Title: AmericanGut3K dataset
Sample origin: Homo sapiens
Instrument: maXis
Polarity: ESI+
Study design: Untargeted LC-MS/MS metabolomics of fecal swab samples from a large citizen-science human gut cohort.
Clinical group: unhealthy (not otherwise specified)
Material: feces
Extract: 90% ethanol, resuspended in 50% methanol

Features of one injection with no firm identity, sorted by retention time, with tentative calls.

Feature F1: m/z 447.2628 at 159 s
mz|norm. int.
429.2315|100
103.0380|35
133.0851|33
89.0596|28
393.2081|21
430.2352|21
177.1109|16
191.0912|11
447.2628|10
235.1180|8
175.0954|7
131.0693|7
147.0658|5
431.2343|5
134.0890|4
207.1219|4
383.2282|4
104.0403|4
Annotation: By mass alone: 103.0380 C4H7O3+, 89.0596 C4H9O2+. Commonly read as 89.0596 (polyethylene glycol unit), though other structures fit. No formula scored well. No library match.

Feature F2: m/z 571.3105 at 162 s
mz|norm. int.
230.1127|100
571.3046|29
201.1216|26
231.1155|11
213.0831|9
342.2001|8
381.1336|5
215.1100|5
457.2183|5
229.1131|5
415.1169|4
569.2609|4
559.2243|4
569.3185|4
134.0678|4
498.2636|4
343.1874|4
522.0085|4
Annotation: Best ion formula, uncertain: C25H43N6O9+. A better scan would help confirm this. Confidence 0.80.
Candidates for C25H42N6O9 [M+H]+, with the chance of each: CCC(C)C(NC(=O)C(N)CCC(=O)O)C(=O)NC(C(=O)N1CCCC1C(=O)NC(CC(N)=O)C(=O)O)C(C)C: 0.05; CCC(C)C(NC(=O)C(N)CC(=O)O)C(=O)NC(C(=O)N1CCCC1C(=O)NC(CC(N)=O)C(=O)O)C(C)CC (in silico): 0.04; CC(C)CC(NC(=O)C(CCC(=O)O)NC(=O)C(N)C(C)C)C(=O)NC(CC(N)=O)C(=O)N1CCCC1C(=O)O (in silico): 0.03; something else: 0.88
Assigned peaks: m/z 213.0831 C4H13N4O6+; m/z 229.1131 C5H17N4O6+; m/z 230.1127 C9H16N3O4+; m/z 381.1336 C11H21N6O9+; m/z 571.3046 C25H43N6O9+ (precursor)

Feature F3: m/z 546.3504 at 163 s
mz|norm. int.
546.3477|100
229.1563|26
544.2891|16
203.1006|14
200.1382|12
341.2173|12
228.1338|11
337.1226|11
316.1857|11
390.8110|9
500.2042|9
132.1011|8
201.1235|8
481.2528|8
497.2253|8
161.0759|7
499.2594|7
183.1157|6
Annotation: No formula scored well. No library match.
